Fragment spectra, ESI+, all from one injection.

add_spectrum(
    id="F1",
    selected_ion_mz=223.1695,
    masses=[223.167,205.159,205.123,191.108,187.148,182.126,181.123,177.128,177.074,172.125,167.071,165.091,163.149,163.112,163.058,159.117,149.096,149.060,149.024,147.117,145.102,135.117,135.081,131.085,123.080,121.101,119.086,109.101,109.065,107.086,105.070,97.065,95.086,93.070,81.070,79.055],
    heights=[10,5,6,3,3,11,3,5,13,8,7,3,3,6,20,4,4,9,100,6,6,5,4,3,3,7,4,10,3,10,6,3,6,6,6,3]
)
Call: Ion C14H23O2+, likely [M+H]+ of C14H22O2; structure open. Some main peaks are unassigned, so the spectrum may be mixed. Observed at 474 s.

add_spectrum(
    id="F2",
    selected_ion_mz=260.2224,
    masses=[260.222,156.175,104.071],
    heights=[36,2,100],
    ann=["C14H30NO3+ (precursor)","","C4H10NO2+"]
)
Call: Best ion formula, uncertain: C14H30NO3+. Observed at 485 s.

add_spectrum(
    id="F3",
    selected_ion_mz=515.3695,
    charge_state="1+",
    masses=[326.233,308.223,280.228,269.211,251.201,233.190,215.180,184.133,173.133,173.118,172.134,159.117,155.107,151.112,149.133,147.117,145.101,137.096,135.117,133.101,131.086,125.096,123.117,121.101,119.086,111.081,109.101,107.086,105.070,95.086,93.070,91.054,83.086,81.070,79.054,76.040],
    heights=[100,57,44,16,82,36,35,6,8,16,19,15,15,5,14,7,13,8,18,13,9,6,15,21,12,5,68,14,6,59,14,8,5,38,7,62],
    ann=["C18H32NO4+","C18H30NO3+","C17H30NO2+","C16H29O3+","C16H27O2+","C16H25O+","C16H23+","C10H18NO2+","C13H17+","C9H17O3+","C9H18NO2+","C12H15+","C9H15O2+","C10H15O+","C11H17+","C11H15+","C11H13+","C9H13O+","C10H15+","C10H13+","C10H11+","C8H13O+","C9H15+","","C9H11+","C7H11O+","C8H13+","C8H11+","C8H9+","C7H11+","C7H9+","C7H7+","C6H11+","C6H9+","C6H7+","C2H6NO2+"]
)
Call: Ion C27H51N2O7+, likely [M+NH4]+ of C27H47NO7; structure open. Observed at 487 s.

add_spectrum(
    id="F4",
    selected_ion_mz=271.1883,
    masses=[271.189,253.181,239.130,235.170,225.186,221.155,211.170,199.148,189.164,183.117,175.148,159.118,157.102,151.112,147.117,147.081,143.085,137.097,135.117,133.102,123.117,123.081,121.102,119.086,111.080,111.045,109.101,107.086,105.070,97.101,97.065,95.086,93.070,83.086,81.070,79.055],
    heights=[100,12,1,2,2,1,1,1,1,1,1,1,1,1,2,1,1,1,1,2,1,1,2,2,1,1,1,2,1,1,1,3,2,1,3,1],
    ann=["C13H28NaO4+ (precursor)","","","","","","C13H23O2+","","","","C13H19+","","","C10H15O+","C11H15+","","","C9H13O+","C10H15+","C10H13+","C9H15+","C8H11O+","","C9H11+","C7H11O+","","C8H13+","C8H11+","C8H9+","C7H13+","C6H9O+","C7H11+","C7H9+","C6H11+","C6H9+","C6H7+"]
)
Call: Ion C13H28NaO4+, likely [M+Na]+ of C13H28O4; structure open. This ion alone may not settle the call. Observed at 489 s.

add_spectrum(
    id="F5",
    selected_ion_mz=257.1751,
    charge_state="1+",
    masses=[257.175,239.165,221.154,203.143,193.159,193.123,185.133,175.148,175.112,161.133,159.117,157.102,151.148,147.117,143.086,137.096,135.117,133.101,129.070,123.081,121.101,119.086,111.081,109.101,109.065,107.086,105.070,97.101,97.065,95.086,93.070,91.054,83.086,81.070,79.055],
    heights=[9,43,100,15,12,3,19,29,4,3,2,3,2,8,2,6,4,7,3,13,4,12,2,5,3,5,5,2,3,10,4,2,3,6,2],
    ann=["C14H25O4+ (precursor)","C14H23O3+","C14H21O2+","C14H19O+","C13H21O+","","C14H17+","C13H19+","","","","","","C11H15+","","C9H13O+","","C10H13+","","C8H11O+","","C9H11+","","C8H13+","","C8H11+","C8H9+","","","C7H11+","C7H9+","","","C6H9+",""]
)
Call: A weak lead: FA 14:2;O2, C14H24O4, [M+H]+. Observed at 489 s.

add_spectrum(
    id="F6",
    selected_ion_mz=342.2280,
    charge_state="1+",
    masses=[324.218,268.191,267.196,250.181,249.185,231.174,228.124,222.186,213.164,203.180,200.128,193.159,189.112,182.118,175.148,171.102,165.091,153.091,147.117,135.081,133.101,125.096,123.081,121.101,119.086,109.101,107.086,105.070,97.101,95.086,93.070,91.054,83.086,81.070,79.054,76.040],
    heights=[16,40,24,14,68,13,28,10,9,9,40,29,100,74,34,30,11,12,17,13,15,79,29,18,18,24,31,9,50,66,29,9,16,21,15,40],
    ann=["C18H30NO4+","C15H26NO3+","C16H27O3+","C15H24NO2+","C16H25O2+","C16H23O+","C11H18NO4+","C14H24NO+","C16H21+","C15H23+","C10H18NO3+","C13H21O+","C9H17O4+","C10H16NO2+","C13H19+","C9H15O3+","C10H13O2+","C9H13O2+","C11H15+","C9H11O+","C10H13+","C8H13O+","C8H11O+","","C9H11+","C8H13+","C8H11+","C8H9+","C7H13+","C7H11+","C7H9+","C7H7+","C6H11+","C6H9+","C6H7+","C2H6NO2+"]
)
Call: A weak lead: FA 16:2;O2 amide of glycine, C18H31NO5, [M+H]+. Observed at 494 s.

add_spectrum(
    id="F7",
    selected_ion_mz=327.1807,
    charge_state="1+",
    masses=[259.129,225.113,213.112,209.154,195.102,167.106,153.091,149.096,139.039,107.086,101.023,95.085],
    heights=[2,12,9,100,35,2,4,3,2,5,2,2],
    ann=["","C12H17O4+","C11H17O4+","C13H21O2+","C11H15O3+","","","","","C8H11+","",""]
)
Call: Ion C17H27O6+, likely [M+H]+ of C17H26O6; structure open. Observed at 495 s.

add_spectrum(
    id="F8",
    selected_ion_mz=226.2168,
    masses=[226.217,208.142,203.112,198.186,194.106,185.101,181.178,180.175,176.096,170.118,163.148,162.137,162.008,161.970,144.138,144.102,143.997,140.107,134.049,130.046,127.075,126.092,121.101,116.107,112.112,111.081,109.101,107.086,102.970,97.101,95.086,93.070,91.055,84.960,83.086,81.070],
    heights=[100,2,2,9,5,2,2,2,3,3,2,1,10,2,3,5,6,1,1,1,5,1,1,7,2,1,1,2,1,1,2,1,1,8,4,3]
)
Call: Best ion formula, uncertain: C14H28NO+. The call may need more than this one scan. Observed at 499 s.

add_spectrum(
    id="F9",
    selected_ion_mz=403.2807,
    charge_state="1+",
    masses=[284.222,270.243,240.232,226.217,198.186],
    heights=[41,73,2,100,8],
    ann=["C16H30NO3+","C16H32NO2+","","C14H28NO+","C12H24NO+"]
)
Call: Ion C20H39N2O6+, likely [M+H]+ of C20H38N2O6; structure open. Observed at 500 s.
Candidates for C20H38N2O6 [M+H]+, with the chance of each: 0.28 CCCCCCCCCCCC(=O)N(CCO)CCN(CC(=O)O)CC(=O)O; 0.08 CCCCCCCCCCCC(=O)NCCN(CCOCC(=O)O)CC(=O)O; 0.64 none of these

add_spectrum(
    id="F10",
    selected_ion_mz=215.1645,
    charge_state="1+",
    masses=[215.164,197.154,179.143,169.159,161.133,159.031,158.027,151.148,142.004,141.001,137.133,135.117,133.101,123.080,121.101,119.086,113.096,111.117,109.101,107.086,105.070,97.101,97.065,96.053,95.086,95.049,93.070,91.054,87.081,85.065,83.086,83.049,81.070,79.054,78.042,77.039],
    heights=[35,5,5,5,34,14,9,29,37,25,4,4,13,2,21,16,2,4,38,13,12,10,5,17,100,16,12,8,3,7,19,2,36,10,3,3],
    ann=["C12H23O3+ (precursor)","C12H21O2+","C12H19O+","C11H21O+","C12H17+","","","C11H19+","","","","C10H15+","C10H13+","","","C9H11+","","","C8H13+","C8H11+","C8H9+","C7H13+","C6H9O+","","C7H11+","C6H7O+","C7H9+","C7H7+","","C5H9O+","C6H11+","","C6H9+","C6H7+","",""]
)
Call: Ion C12H23O3+, likely [M+H]+ of C12H22O3; structure open. Observed at 501 s.

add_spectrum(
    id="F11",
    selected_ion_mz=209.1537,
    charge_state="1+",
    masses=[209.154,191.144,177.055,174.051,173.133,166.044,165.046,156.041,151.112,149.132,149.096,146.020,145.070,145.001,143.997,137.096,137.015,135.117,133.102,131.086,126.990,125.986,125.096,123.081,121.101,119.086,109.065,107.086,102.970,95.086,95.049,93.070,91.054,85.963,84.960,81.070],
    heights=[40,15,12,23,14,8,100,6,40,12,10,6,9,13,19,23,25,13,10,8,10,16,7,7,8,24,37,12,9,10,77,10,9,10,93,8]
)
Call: The ion is C13H21O2+. Observed at 502 s.

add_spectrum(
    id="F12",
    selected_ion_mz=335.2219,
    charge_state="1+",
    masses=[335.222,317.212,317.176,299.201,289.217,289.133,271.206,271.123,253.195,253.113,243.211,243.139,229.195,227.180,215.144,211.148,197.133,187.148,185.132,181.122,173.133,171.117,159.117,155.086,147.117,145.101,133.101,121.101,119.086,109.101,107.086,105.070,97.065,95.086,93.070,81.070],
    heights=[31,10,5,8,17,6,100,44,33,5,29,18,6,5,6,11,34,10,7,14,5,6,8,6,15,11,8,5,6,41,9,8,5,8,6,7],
    ann=["C20H31O4+ (precursor)","C20H29O3+","","C20H27O2+","C19H29O2+","","C19H27O+","","C19H25+","","C18H27+","","C17H25+","C17H23+","C15H19O+","","","C14H19+","C14H17+","C11H17O2+","C13H17+","C13H15+","C12H15+","C12H11+","C11H15+","C11H13+","C10H13+","","C9H11+","C8H13+","C8H11+","C8H9+","C6H9O+","C7H11+","C7H9+","C6H9+"]
)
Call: Ion C20H31O4+, likely [M+H]+ of C20H30O4; structure open. Observed at 506 s.
Candidates for C20H30O4 [M+H]+, with the chance of each: 0.07 C=CC1(C)CC(O)C2(CCC3C(C)(C(=O)O)CCCC3(C)C2=O)C1; 0.03 CC(C)C1(O)C=C2C(=O)CC3C(C)(C(=O)O)CCCC3(C)C2CC1; 0.90 none of these

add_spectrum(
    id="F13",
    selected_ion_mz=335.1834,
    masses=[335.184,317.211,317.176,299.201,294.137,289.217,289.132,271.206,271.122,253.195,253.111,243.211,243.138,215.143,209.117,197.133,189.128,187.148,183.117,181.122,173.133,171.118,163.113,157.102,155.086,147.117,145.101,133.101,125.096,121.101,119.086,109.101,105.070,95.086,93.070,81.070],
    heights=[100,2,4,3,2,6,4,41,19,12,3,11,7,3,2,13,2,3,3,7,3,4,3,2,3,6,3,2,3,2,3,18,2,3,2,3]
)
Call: Best ion formula, uncertain: C17H28NaO5+. This ion alone may not settle the call. Observed at 507 s.

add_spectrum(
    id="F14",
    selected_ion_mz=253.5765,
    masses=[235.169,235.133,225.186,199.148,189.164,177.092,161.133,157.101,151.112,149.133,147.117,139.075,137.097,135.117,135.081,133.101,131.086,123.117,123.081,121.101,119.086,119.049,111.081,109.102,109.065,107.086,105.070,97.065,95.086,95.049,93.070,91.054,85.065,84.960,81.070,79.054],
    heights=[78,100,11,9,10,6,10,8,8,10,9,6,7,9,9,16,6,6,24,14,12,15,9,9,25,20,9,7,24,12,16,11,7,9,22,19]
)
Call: No confident formula. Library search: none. Observed at 508 s.

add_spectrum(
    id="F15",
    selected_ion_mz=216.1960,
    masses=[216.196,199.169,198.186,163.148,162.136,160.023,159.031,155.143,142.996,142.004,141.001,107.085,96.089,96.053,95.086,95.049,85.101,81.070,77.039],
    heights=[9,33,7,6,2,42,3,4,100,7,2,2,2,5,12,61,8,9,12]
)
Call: Best ion formula, uncertain: C12H26NO2+. Some main peaks are unassigned, so the spectrum may be mixed. Observed at 509 s.

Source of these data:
Source given for the study: environmental samples
Instrument: Q Exactive
Sample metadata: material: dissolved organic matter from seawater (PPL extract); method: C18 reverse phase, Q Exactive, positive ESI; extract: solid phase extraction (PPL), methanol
Study: Lab ETNP 2017 and 2018
Keywords: DOM, marine metabolomes
Repository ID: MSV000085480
